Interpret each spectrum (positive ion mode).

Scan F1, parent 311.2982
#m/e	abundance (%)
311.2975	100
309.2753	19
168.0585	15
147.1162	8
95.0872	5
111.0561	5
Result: No formula scored well. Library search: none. tR 538 s.

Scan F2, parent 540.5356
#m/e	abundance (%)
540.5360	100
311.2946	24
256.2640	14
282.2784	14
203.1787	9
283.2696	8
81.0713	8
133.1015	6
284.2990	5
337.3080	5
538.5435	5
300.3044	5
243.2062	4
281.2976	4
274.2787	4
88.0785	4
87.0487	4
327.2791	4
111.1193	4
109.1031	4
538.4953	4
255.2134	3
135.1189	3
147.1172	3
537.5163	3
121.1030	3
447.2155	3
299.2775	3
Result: Ion formula probably C34H70NO3+. tR 543 s.

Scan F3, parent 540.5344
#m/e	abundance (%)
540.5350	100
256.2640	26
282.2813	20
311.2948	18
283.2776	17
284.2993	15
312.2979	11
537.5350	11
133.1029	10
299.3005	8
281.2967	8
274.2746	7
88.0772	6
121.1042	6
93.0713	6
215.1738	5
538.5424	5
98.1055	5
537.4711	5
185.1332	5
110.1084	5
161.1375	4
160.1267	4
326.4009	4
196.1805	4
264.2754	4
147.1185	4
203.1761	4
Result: Ion formula probably C34H70NO3+. tR 543 s.

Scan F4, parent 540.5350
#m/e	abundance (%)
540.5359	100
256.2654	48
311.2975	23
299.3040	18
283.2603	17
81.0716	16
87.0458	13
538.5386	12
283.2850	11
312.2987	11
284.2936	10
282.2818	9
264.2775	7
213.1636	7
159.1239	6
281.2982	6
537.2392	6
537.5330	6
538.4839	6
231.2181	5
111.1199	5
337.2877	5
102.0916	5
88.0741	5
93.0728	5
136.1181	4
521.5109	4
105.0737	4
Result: Ion formula probably C34H70NO3+. This scan alone may not settle the call. tR 544 s.

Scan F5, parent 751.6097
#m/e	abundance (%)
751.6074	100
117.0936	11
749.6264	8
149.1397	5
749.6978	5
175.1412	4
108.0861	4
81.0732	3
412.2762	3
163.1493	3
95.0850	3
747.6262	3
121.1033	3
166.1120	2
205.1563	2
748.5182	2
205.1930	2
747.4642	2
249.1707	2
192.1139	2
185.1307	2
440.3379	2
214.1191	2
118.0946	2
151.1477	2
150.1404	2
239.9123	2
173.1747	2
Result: No formula scored well. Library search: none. tR 551 s.

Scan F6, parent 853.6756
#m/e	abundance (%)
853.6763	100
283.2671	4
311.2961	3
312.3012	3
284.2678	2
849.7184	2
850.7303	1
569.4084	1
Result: Ion formula probably C48H94NaO10+. This ion alone may not settle the call. tR 560 s.

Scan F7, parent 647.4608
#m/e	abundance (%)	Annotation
647.4592	100	precursor
347.1783	40
291.1178	21	C23H15+
264.2715	18
441.2963	15
235.0533	10
385.2346	9
292.1202	9
348.1829	9
147.1179	7
148.1224	7
442.3007	5
278.2846	4
206.1221	4
630.6284	4
614.2751	4
97.1045	4
132.1036	4
159.0208	4	C6H8O3P+
162.1425	3
284.2668	3
289.1032	3
189.1652	3
404.2354	3
599.3632	3
284.2937	3
161.1364	3
298.2722	3
Result: [M+H]+ of C42H63O3P; best candidate, uncertain: Irgafos 168, CC(C)(C)c1ccc(OP(Oc2ccc(C(C)(C)C)cc2C(C)(C)C)Oc2ccc(C(C)(C)C)cc2C(C)(C)C)c(C(C)(C)C)c1. Class: Benzene and substituted derivatives. Confidence 0.52. tR 562 s.
Structure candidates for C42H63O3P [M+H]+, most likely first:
- Irgafos 168, CC(C)(C)c1ccc(OP(Oc2ccc(C(C)(C)C)cc2C(C)(C)C)Oc2ccc(C(C)(C)C)cc2C(C)(C)C)c(C(C)(C)C)c1, p=0.52
- something else, p=0.48

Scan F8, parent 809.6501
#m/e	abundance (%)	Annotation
809.6494	100	precursor
311.2955	6	C20H39O2+
312.3001	2
283.2657	1
284.2631	1
81.0731	1
Result: Tentatively CCCCCCCCCCCCCCCCCC(=O)OCCOCCOCCOCCOCCOCCOC(=O)CCCCCCCCCCCCCCC or a related isomer (C46H90O9, [M+Na]+). This ion alone may not settle the call. Confidence 0.58. tR 563 s.

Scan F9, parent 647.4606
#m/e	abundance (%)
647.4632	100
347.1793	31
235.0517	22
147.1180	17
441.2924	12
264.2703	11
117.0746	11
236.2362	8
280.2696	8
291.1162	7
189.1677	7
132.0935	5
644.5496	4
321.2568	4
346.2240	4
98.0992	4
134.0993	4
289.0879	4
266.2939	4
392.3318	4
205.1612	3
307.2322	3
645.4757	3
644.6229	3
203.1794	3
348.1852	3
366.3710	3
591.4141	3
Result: Ion formula probably C42H64O3P+. This scan alone may not settle the call. tR 564 s.

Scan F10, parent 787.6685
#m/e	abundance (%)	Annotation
311.2957	100	C20H39O2+
283.2640	99	C18H35O2+
312.2999	21
284.2677	17
Result: Tentatively CCCCCCCCCCCCCCCCCC(=O)OCCOCCOCCOCCOCCOCCOC(=O)CCCCCCCCCCCCCCC or a related isomer (C46H90O9, [M+H]+). Confidence 0.65. tR 565 s.
Structure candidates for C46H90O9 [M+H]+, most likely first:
- CCCCCCCCCCCCCCCCCC(=O)OCCOCCOCCOCCOCCOCCOC(=O)CCCCCCCCCCCCCCC, p=0.65
- something else, p=0.35

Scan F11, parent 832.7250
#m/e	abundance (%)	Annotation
311.2960	100	C20H39O2+
832.7231	38	precursor
283.2649	35
312.3001	18
284.2659	7
Result: Ion formula probably C48H98NO9+. Confidence 0.52. tR 565 s.
Structure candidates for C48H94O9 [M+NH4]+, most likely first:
- CCCCCCCCCCCCCCCCCC(=O)OCCOCCOCCOCCOCCOCCOC(=O)CCCCCCCCCCCCCCCCC, p=0.51
- something else, p=0.49

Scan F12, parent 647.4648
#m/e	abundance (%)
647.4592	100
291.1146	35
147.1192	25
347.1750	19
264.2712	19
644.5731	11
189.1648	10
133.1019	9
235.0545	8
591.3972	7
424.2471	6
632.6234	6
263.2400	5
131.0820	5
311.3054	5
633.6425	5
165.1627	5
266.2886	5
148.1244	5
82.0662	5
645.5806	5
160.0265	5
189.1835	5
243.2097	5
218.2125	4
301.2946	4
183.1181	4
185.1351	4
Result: No formula scored well. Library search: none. tR 565 s.

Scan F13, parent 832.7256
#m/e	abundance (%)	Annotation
311.2955	100	C20H39O2+
832.7216	93	precursor
283.2646	35	C18H35O2+
312.3014	10
284.2655	5
313.3093	4
Result: Ion formula probably C48H98NO9+. Confidence 0.52. tR 566 s.
Structure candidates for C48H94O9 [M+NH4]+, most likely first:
- CCCCCCCCCCCCCCCCCC(=O)OCCOCCOCCOCCOCCOCCOC(=O)CCCCCCCCCCCCCCCCC, p=0.51
- something else, p=0.49

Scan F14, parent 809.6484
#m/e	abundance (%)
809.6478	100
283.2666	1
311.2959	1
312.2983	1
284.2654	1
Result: Ion formula probably C46H90NaO9+. This ion alone may not settle the call. tR 572 s.

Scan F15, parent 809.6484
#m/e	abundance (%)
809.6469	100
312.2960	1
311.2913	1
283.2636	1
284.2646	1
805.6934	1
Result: Ion formula probably C46H90NaO9+. This ion alone may not settle the call. tR 573 s.

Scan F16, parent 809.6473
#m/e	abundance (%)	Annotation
809.6490	100	precursor
283.2612	1	C18H35O2+
284.2691	1
311.2963	1	C20H39O2+
312.3048	1
806.6546	1
Result: Tentatively CCCCCCCCCCCCCCCCCC(=O)OCCOCCOCCOCCOCCOCCOC(=O)CCCCCCCCCCCCCCC or a related isomer (C46H90O9, [M+Na]+). This ion alone may not settle the call. Confidence 0.56. tR 575 s.

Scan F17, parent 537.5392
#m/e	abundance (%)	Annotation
282.2804	100	C18H36NO+
299.3069	86	C18H39N2O+
537.5350	63	precursor
281.2989	33
283.2814	24
300.3073	13
97.1066	5
255.2592	5
519.5217	4	C34H67N2O+
Result: Tentatively N-[2-(hexadecanoylamino)ethyl]hexadecanamide, CCCCCCCCCCCCCCCC(=O)NCCNC(=O)CCCCCCCCCCCCCCC or a related isomer (C34H68N2O2, [M+H]+). Class: Fatty Acyls. This scan alone may not settle the call. Confidence 0.60. tR 578 s.
Structure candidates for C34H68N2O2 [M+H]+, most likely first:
- N-[2-(hexadecanoylamino)ethyl]hexadecanamide, CCCCCCCCCCCCCCCC(=O)NCCNC(=O)CCCCCCCCCCCCCCC, p=0.60
- something else, p=0.40

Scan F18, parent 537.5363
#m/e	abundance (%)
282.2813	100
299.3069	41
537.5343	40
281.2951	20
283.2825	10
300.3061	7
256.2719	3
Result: Composition C34H69N2O2+; not identified further. This scan alone may not settle the call. tR 579 s.

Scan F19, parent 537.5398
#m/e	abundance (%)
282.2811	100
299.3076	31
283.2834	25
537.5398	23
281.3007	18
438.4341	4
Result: Composition C34H69N2O2+; not identified further. tR 580 s.

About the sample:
Instrument: maXis
Study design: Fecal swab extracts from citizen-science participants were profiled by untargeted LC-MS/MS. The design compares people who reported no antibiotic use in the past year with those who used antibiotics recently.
Method: RP C18 LC-MS/MS positive, maXis qTOF
Run type: blank
Title: AMG 500 antibiotics 09222016
